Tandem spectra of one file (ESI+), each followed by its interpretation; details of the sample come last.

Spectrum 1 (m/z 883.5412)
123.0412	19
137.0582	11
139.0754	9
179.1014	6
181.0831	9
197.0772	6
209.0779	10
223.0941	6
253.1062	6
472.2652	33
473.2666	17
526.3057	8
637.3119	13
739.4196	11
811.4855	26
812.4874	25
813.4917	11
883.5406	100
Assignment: Formula: undetermined. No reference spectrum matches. Retention 6.1 min.

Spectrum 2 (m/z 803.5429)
123.0402	34
137.0565	15
138.0643	11
179.0684	12	C8H12NaO3+
183.0593	11
195.0990	12
223.0930	13	C10H16NaO4+
237.1087	11
251.1247	10	C12H20NaO4+
253.1061	11	C13H17O5+
329.1591	12	C16H25O7+
413.2655	100
414.2667	32
415.1886	14
427.2011	10
443.1899	10
572.3956	12
573.3900	10
Assignment: Best ion formula, uncertain: C48H76NaO8+. (p = 0.54). Retention 6.8 min.

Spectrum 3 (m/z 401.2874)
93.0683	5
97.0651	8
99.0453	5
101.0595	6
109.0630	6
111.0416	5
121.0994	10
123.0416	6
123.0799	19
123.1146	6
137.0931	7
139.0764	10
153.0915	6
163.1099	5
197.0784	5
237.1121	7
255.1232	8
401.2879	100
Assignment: Small ions: 97.0651 C6H9O+. Formula: undetermined. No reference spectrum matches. Retention 5.1 min.

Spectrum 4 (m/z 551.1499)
89.0379	15	C7H5+
97.0636	15
105.0338	37	C7H5O+
117.0336	29	C8H5O+
145.0278	100	C9H5O2+
237.1133	14
247.0765	14	C17H11O2+
275.0701	39	C18H11O3+
373.0669	10
387.1046	16
405.1114	24	C27H17O4+
433.1063	36	C28H17O5+
434.1102	18
477.1533	13
478.1502	11
505.1406	30	C35H21O4+ loss of CH2O2
523.1558	10	C35H23O5+ loss of CO
533.1384	19	C36H21O5+ loss of H2O
Assignment: Ion C36H23O6+, likely [M+H]+ of C36H22O6; structure open. (p = 0.85). Retention 5.1 min.

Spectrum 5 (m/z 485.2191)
97.0649	9	C6H9O+
123.0374	10
123.0825	9
124.0432	9
137.0548	9
155.0712	7	C8H11O3+
179.1042	13	C9H13N3O+•
181.0845	23
197.0804	9
209.0767	13
221.1151	7
237.1115	15
251.1300	8
357.1347	100	C21H17N4O2+
358.1342	23	C25H16N3+
369.1342	10	C22H17N4O2+
399.1449	35	C23H19N4O3+ loss of C5H10O
400.1491	12
Assignment: Ion C28H29N4O4+, likely [M+H]+ of C28H28N4O4; structure open. Likely class: Indoles and derivatives. A better scan would help confirm this. (p = 0.91). Retention 4.4 min.
Chance of each structure for C28H28N4O4 [M+H]+: 0.44 5-N-Acetyl-15b-hydroxyardeemin, C=CC(C)(C)C12CC3(O)c4nc5ccccc5c(=O)n4C(C)C(=O)N3C1N(C(C)=O)c1ccccc12; 0.13 5-N-acetyl-16alpha-hydroxyardeemin, C=CC(C)(C)C12c3ccccc3N(C(C)=O)C1N1C(=O)C(C)n3c(nc4ccccc4c3=O)C1C2O; 0.43 other

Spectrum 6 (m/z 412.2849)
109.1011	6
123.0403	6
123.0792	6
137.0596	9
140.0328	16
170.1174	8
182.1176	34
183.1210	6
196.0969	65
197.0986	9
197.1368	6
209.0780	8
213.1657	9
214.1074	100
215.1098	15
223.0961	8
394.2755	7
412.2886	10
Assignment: Ion formula C26H38NO3+; adduct and structure open. Much of the strong signal is not assigned to this ion. Retention 6.2 min.

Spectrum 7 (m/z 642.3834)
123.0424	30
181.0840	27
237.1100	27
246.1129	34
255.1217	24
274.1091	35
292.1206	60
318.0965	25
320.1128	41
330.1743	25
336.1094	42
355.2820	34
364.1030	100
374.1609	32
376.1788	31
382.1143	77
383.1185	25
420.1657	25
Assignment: Best ion formula, uncertain: C33H56NO11+. This spectrum alone may not be enough to confirm it. Retention 5.8 min.

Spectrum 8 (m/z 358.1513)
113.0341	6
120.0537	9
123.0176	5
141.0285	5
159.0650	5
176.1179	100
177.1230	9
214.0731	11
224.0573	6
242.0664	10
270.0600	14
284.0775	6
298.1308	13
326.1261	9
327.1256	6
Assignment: Losses from the precursor: C2H4O2 to 298.1308. Formula: undetermined. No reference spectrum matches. Retention 3.0 min.

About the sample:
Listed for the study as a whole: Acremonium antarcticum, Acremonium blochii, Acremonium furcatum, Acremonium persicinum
MS platform: impact HD
Preparation in this study: Fungi grown on Cheerios-based solid medium, extracted, and analysed by LC-MS/MS on a Bruker impact HD QTOF.
Sample metadata: material: fungal culture extract; medium: Cheerios-based medium
Dataset: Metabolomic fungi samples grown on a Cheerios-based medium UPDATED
